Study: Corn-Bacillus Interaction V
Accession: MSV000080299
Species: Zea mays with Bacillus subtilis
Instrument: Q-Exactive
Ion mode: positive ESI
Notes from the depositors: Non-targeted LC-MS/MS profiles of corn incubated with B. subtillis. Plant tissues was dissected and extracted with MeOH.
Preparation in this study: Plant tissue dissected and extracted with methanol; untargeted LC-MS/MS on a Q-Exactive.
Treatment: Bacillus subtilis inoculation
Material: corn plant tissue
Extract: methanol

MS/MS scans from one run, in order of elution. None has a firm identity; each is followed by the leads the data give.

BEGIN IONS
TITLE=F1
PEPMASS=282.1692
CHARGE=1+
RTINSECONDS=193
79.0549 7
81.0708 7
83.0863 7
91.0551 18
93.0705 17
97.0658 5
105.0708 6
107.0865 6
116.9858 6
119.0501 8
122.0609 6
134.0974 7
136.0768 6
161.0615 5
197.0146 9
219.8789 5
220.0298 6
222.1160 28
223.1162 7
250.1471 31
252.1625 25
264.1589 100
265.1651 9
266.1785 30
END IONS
Precursor loses H2O to 264.1589. Small ions: 93.0705 C7H9+, 83.0863 C6H11+, 79.0549 C6H7+.

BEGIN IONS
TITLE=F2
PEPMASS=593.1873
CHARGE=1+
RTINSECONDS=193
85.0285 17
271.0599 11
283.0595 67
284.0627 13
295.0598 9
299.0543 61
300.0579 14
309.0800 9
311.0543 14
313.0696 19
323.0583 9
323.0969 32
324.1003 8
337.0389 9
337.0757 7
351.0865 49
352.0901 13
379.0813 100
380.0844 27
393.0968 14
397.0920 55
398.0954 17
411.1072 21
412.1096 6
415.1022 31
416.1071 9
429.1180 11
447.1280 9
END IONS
C28H33O14+; most likely C28H32O14 as [M+H]+. No structure assigned.
Assigned peaks: 447.1280 C22H23O10+ (C6H10O4 lost); 429.1180 C22H21O9+ (C6H12O5 lost); 415.1022 C21H19O9+ (C7H14O5 lost); 411.1072 C22H19O8+ (C6H14O6 lost); 397.0920 C21H17O8+ (C7H16O6 lost); 351.0865 C20H15O6+; 337.0757 C12H17O11+; 337.0389 C11H13O12+; 323.0969 C12H19O10+; 313.0696 C17H13O6+; 311.0543 C17H11O6+; 299.0543 C16H11O6+; 295.0598 C17H11O5+; 283.0595 C16H11O5+; 271.0599 C15H11O5+; 85.0285 C4H5O2+

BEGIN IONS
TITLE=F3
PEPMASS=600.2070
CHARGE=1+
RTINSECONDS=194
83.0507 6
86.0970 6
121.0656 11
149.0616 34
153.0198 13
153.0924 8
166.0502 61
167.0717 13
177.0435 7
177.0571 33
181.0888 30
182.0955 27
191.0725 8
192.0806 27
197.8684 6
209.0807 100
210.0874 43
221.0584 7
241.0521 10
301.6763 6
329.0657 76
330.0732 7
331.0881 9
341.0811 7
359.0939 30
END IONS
The ion is C30H34NO12+. A better scan would help confirm this.
Assigned peaks: 331.0881 C10H19O12+; 329.0657 C17H13O7+; 209.0807 C11H13O4+; 192.0806 C14H10N+; 182.0955 C13H12N+; 181.0888 C13H11N+•; 177.0571 C13H7N+•; 166.0502 C8H8NO3+; 121.0656 C8H9O+

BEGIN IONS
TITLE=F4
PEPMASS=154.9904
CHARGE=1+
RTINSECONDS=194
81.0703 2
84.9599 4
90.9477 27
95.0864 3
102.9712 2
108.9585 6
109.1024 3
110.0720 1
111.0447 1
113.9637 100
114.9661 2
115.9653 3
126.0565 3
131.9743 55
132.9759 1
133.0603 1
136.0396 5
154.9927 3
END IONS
Likely inorganic or metal-containing ion.

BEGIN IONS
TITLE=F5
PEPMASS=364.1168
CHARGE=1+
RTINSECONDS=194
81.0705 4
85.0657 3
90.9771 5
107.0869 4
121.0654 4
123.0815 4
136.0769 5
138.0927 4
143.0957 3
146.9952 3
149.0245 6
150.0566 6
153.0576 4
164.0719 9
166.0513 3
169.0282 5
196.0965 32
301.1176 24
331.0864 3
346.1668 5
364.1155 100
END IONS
Small ions: 121.0654 C8H9O+, 81.0705 C6H9+.

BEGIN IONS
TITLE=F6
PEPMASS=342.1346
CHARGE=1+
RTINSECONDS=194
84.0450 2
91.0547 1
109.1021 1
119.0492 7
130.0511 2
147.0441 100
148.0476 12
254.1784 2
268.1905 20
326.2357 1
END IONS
Formula candidates: C17H22ClN3NaO+ (score 0.16, explains 71%).

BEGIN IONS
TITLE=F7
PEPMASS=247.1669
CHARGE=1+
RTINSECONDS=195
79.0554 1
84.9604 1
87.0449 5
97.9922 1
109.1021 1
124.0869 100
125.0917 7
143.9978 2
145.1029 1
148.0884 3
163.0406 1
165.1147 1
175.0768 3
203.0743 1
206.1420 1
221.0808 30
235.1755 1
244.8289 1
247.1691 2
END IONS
Tentative composition C12H19N6+. A better scan would help confirm this.
Assigned peaks: 247.1691 C12H19N6+ precursor; 124.0869 C6H10N3+ (C6H9N3 lost)

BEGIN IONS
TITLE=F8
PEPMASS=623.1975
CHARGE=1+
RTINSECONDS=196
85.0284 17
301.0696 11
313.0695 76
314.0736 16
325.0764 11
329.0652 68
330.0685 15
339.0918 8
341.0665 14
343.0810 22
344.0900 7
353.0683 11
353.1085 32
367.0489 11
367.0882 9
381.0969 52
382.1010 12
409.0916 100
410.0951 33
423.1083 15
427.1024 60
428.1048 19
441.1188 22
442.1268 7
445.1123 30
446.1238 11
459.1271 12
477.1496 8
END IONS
C29H35O15+; most likely C29H34O15 as [M+H]+. No structure assigned.
Assigned peaks: 459.1271 C23H23O10+ (C6H12O5 lost); 445.1123 C22H21O10+ (C7H14O5 lost); 441.1188 C23H21O9+ (C6H14O6 lost); 427.1024 C22H19O9+ (C7H16O6 lost); 381.0969 C21H17O7+; 367.0882 C13H19O12+; 353.1085 C13H21O11+; 343.0810 C18H15O7+; 341.0665 C18H13O7+; 339.0918 C12H19O11+; 329.0652 C17H13O7+; 325.0764 C11H17O11+; 313.0695 C17H13O6+; 301.0696 C16H13O6+; 85.0284 C4H5O2+

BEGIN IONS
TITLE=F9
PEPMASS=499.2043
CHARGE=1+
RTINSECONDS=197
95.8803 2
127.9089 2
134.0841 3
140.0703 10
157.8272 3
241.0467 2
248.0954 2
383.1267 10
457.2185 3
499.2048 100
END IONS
Tentative composition C20H35O14+. A better scan would help confirm this.

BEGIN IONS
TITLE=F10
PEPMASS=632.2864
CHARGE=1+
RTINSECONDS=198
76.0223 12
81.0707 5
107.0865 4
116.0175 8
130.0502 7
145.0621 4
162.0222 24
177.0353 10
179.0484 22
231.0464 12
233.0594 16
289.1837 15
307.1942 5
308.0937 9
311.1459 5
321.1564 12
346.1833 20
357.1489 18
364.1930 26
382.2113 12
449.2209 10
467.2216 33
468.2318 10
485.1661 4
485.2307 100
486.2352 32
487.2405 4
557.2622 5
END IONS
C28H46N3O11S+; most likely C28H45N3O11S as [M+H]+. No structure assigned. A better scan would help confirm this.
Assigned peaks: 485.2307 C23H37N2O7S+ (C5H9NO4 lost); 449.2209 C21H37O8S+ (C7H9N3O3 lost); 382.2113 C19H30N2O6+•; 364.1930 C20H30NO3S+; 321.1564 C17H23NO5+•; 307.1942 C15H31O4S+; 289.1837 C15H29O3S+; 177.0353 C8H7N3S+•; 162.0222 C5H8NO3S+; 130.0502 C5H8NO3+; 107.0865 C8H11+; 81.0707 C6H9+; 76.0223 C2H6NS+

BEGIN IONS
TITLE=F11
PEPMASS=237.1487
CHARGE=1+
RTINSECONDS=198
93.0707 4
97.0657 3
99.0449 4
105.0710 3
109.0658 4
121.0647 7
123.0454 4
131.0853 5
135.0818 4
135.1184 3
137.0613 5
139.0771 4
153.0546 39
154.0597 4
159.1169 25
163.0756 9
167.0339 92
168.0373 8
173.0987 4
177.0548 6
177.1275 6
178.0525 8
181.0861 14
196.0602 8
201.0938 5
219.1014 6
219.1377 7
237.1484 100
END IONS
C14H21O3+; most likely C14H20O3 as [M+H]+. No structure assigned.

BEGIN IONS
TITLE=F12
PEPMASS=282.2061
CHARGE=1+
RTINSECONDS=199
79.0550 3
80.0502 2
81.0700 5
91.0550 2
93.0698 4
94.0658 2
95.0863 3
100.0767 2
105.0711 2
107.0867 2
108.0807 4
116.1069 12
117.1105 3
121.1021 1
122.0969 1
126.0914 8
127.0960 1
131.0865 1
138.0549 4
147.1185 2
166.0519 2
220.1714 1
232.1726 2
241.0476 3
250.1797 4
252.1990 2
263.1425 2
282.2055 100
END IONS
Tentative composition C16H28NO3+.
Assigned peaks: 282.2055 C16H28NO3+ precursor; 250.1797 C15H24NO2+ (CH4O lost); 138.0549 C7H8NO2+ (C9H20O lost); 126.0914 C7H12NO+ (C9H16O2 lost); 122.0969 C8H12N+ (C8H16O3 lost); 121.1021 C9H13+ (C7H15NO3 lost); 116.1069 C6H14NO+ (C10H14O2 lost); 108.0807 C7H10N+ (C9H18O3 lost); 100.0767 C5H10NO+ (C11H18O2 lost); 95.0863 C7H11+ (C9H17NO3 lost); 94.0658 C6H8N+ (C10H20O3 lost); 93.0698 C7H9+ (C9H19NO3 lost); 91.0550 C7H7+ (C9H21NO3 lost); 81.0700 C6H9+; 80.0502 C5H6N+; 79.0550 C6H7+

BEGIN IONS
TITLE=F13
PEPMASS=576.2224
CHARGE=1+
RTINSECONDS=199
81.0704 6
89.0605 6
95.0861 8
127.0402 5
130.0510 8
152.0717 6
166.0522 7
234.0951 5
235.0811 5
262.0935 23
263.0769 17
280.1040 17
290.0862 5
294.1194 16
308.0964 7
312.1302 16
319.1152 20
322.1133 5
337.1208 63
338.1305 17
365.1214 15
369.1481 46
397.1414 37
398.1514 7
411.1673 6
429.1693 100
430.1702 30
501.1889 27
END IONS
Precursor loses C2H5NO2 to 501.1889. Small ions: 95.0861 C7H11+, 89.0605 C4H9O2+, 81.0704 C6H9+.

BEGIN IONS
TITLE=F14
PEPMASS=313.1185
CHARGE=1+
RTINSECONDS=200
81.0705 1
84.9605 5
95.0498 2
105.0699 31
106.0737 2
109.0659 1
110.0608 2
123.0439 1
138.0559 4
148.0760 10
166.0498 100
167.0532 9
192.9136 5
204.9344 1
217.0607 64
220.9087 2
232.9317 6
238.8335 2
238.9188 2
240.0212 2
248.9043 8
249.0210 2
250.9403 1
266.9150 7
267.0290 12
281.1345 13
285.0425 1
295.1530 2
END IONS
C17H17N2O4+; most likely C17H16N2O4 as [M+H]+. No structure assigned.
Assigned peaks: 217.0607 C11H9N2O3+ (C6H8O lost); 166.0498 C8H8NO3+ (C9H9NO lost); 148.0760 C9H10NO+ (C8H7NO3 lost); 105.0699 C8H9+
Candidates for C17H16N2O4 [M+H]+, with the chance of each: COc1ccc2c(c1)oc(=O)n2C(=O)NCCc1ccccc1 (in silico), p=0.08; COc1ccc2oc(=O)n(C(=O)NCCc3ccccc3)c2c1 (in silico), p=0.06; something else, p=0.86

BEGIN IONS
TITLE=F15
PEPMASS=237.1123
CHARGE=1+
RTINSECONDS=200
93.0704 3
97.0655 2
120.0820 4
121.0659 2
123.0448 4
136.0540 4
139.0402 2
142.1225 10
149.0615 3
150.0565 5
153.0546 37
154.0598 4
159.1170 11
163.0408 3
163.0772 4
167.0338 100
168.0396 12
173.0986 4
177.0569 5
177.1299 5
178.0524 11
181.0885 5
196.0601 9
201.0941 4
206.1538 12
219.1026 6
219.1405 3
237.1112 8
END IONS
Tentative composition C13H17O4+.
Assigned peaks: 237.1112 C13H17O4+ precursor; 219.1026 C13H15O3+ (H2O lost); 167.0338 C8H7O4+ (C5H10 lost); 159.1170 C12H15+ (CH2O4 lost); 153.0546 C8H9O3+ (C5H8O lost); 123.0448 C7H7O2+ (C6H10O2 lost)
